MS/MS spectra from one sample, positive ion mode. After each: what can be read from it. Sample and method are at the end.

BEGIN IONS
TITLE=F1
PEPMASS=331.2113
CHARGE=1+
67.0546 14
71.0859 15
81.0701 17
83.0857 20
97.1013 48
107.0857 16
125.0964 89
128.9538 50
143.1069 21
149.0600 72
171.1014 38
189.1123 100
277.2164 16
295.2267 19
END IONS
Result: Best ion formula, uncertain: C17H31O6+. Retention time: 4.4 min.

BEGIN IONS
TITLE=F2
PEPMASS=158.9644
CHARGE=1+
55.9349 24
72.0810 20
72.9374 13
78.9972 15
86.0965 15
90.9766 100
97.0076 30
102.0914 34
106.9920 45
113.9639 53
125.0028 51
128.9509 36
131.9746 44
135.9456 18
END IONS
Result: Mass differences fit HPO3 to 78.9972. No confident formula. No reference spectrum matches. Retention time: 4.4 min.

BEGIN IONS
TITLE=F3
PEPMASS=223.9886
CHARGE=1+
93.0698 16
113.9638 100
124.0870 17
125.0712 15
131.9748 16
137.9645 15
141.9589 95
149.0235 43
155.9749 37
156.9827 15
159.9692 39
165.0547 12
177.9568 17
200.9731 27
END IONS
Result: Reads as inorganic or metal-containing ion. Retention time: 4.4 min.

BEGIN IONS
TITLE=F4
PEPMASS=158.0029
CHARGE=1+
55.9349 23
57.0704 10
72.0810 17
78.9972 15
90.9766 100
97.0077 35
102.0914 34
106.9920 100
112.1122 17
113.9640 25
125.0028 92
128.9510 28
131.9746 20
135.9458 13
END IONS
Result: No confident formula. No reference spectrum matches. Retention time: 4.4 min.

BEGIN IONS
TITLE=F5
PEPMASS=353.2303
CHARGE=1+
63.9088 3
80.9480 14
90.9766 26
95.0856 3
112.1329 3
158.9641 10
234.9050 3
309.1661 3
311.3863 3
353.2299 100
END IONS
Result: Best ion formula, uncertain: C18H34NaO5+. This scan alone may not settle the call. Retention time: 4.4 min.

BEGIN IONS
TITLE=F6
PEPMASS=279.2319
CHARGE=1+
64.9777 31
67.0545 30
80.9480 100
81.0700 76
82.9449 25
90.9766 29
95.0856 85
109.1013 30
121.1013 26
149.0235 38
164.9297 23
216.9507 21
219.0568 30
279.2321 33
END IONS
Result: Ion formula C18H31O2+; adduct and structure open. Class: Fatty Acyls. Retention time: 4.5 min.

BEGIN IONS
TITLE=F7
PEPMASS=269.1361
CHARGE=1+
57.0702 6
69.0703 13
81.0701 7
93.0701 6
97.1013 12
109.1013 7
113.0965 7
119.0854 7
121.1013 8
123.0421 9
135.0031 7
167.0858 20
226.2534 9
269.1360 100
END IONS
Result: Ion formula C12H22NaO5+; adduct and structure open. Another ion of the same compound would help confirm this. Retention time: 4.5 min.

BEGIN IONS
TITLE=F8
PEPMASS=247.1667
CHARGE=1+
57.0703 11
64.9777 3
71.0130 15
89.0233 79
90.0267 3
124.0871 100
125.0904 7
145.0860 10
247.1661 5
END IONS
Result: Ion formula C14H24NaO2+; adduct and structure open. Another ion of the same compound would help confirm this. Retention time: 4.5 min.

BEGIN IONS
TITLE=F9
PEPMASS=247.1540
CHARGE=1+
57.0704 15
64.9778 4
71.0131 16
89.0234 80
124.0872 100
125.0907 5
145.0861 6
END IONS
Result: Ion formula C12H23O5+; adduct and structure open. Class: Hydroxy acids and derivatives. Retention time: 4.5 min.

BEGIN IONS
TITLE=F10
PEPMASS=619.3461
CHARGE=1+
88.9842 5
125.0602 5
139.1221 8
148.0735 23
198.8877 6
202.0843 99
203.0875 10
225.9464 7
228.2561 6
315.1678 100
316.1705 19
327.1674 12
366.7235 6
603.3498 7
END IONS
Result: [M+Na]+ of C33H48N4O6, probably Stercobilinogen, CCC1C(=O)NC(Cc2[nH]c(Cc3[nH]c(CC4NC(=O)C(C)C4CC)c(C)c3CCC(=O)O)c(CCC(=O)O)c2C)C1C. Retention time: 4.5 min.
Candidates for C33H48N4O6 [M+Na]+, with the chance of each: Stercobilinogen, CCC1C(=O)NC(Cc2[nH]c(Cc3[nH]c(CC4NC(=O)C(C)C4CC)c(C)c3CCC(=O)O)c(CCC(=O)O)c2C)C1C (0.75); none of these (0.25)

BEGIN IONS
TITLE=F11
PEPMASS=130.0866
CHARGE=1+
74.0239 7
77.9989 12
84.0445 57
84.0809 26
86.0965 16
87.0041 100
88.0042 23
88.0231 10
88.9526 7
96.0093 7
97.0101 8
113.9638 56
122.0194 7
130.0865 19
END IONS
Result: Mass differences fit CO2 to 86.0965, CH2O2 to 84.0809, C2H6O to 84.0445. C6H12NO2+; most likely C6H11NO2 as [M+H]+. No structure assigned. Some main peaks are unassigned, so the spectrum may be mixed. Retention time: 4.5 min.

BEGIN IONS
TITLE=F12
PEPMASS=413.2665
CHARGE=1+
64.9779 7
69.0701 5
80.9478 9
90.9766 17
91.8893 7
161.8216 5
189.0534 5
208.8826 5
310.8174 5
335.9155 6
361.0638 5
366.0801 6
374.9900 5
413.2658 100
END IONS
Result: Best ion formula, uncertain: C24H38NaO4+. This scan alone may not settle the call. Retention time: 4.5 min.

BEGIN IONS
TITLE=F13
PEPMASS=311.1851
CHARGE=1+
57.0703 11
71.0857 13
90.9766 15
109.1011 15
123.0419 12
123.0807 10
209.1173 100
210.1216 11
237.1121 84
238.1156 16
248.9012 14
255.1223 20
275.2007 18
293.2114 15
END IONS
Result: Mass differences fit C4H8 to 255.1223. C17H27O5+; most likely C17H26O5 as [M+H]+. No structure assigned. Retention time: 4.5 min.

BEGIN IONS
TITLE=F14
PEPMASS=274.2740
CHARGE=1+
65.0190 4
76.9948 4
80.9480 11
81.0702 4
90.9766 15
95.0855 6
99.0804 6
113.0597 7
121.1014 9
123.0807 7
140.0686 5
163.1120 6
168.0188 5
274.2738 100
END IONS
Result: Ion formula C16H36NO2+; adduct and structure open. This scan alone may not settle the call. Retention time: 4.6 min.

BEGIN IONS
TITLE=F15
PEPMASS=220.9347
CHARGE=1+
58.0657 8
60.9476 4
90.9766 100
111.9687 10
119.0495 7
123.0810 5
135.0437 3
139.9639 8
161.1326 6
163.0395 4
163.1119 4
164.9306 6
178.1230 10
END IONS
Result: No confident formula. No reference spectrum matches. Retention time: 4.6 min.

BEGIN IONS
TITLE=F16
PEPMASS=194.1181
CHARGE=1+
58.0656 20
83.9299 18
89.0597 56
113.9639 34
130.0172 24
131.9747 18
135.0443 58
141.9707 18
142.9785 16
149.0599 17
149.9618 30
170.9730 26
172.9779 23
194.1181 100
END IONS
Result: Mass differences fit C2H7N to 149.0599, C3H9N to 135.0443. Best ion formula, uncertain: C11H16NO2+. This scan alone may not settle the call. Retention time: 4.6 min.

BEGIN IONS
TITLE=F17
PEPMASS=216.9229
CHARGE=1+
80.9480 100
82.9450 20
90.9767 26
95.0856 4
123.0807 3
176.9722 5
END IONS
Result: Probably not a sample metabolite as such: salt cluster ion, C2O2ClF3Na3+. Retention time: 4.6 min.

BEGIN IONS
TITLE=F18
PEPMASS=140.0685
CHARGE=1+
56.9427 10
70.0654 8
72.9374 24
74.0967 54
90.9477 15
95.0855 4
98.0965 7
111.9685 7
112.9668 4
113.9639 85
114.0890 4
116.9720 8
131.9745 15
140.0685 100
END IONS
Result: Small ions: 70.0654 C4H8N+. No confident formula. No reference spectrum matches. Retention time: 4.6 min.

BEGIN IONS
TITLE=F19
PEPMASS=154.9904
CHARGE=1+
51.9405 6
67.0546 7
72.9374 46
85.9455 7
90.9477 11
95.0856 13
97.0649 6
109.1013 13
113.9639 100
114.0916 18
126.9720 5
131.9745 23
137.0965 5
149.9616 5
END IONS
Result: Probably not a sample metabolite as such: iron adduct ion, FeC4H7N2O+. Retention time: 4.6 min.

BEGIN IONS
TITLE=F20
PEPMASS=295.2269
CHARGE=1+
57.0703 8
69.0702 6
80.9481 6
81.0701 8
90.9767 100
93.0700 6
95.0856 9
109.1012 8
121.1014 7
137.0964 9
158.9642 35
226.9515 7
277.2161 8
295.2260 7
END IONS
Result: C18H31O3+; most likely C18H30O3 as [M+H]+. No structure assigned. Some main peaks are unassigned, so the spectrum may be mixed. Retention time: 4.6 min.

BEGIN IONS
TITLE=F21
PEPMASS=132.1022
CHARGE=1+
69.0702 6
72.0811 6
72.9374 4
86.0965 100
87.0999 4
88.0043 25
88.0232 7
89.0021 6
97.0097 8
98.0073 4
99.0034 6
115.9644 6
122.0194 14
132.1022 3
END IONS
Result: Mass differences fit CH2O2 to 86.0965. Tentatively Leucine, CC(C)CC(N)C(=O)O or a related isomer (C6H13NO2, [M+H]+). Class: Carboxylic acids and derivatives. Retention time: 4.7 min.
Candidates for C6H13NO2 [M+H]+, with the chance of each: Leucine, CC(C)CC(N)C(=O)O (0.66); Isoleucine, CCC(C)C(N)C(=O)O (0.08); none of these (0.26)

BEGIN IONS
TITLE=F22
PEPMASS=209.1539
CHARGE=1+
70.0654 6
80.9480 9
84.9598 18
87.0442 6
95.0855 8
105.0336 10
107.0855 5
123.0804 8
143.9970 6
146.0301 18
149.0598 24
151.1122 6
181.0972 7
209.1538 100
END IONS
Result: Small ions: 123.0804 C8H11O+, 95.0855 C7H11+, 87.0442 C4H7O2+. No confident formula. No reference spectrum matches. Retention time: 4.7 min.

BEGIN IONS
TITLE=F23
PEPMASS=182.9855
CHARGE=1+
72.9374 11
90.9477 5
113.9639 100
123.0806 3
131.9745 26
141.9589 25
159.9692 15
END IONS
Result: Reads as inorganic or metal-containing ion. Retention time: 4.7 min.

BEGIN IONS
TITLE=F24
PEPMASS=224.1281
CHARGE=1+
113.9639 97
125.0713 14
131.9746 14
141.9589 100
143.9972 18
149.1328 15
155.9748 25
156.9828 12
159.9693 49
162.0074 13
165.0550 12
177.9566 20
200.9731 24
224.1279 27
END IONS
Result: Mass differences fit C3H9N to 165.0550. Best ion formula, uncertain: C12H18NO3+. The call may need more than this one scan. Some main peaks are unassigned, so the spectrum may be mixed. Retention time: 4.7 min.

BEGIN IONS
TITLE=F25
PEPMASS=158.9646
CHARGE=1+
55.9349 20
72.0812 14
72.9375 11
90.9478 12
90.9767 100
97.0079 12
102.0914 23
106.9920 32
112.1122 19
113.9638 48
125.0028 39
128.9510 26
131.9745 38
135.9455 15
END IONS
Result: Reads as inorganic or metal-containing ion. This scan alone may not settle the call. Retention time: 4.7 min.

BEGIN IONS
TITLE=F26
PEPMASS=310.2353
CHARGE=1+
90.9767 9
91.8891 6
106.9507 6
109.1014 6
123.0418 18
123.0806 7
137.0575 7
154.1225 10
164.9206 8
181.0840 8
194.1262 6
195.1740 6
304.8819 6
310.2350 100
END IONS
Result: Best ion formula, uncertain: C16H33NNaO3+. Retention time: 4.8 min.
Candidates for C16H33NO3 [M+Na]+, with the chance of each: N-[2-(2-hydroxyethoxy)ethyl]dodecanamide, CCCCCCCCCCCC(=O)NCCOCCO (0.08); 2-hydroxypropyl N-dodecylcarbamate, CCCCCCCCCCCCNC(=O)OCC(C)O (0.03); none of these (0.89)

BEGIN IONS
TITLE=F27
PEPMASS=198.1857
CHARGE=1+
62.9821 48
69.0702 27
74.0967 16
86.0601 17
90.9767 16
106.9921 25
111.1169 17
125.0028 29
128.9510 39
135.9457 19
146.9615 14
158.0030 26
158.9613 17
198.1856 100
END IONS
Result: Ion formula C12H24NO+; adduct and structure open. This scan alone may not settle the call. Some main peaks are unassigned, so the spectrum may be mixed. Retention time: 4.8 min.

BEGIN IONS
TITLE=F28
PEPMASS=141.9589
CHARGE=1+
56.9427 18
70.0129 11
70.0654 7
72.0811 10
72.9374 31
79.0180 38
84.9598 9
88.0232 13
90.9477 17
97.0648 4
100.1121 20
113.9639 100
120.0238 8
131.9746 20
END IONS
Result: Probably not a sample metabolite as such: iron adduct ion, FeC3H4NO2+. Retention time: 4.8 min.

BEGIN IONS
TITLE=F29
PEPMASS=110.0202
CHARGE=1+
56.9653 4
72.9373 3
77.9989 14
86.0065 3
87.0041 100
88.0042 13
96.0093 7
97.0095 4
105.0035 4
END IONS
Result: Probably not a sample metabolite as such: magnesium adduct ion, MgC2H4N3O+. This scan alone may not settle the call. Retention time: 4.8 min.
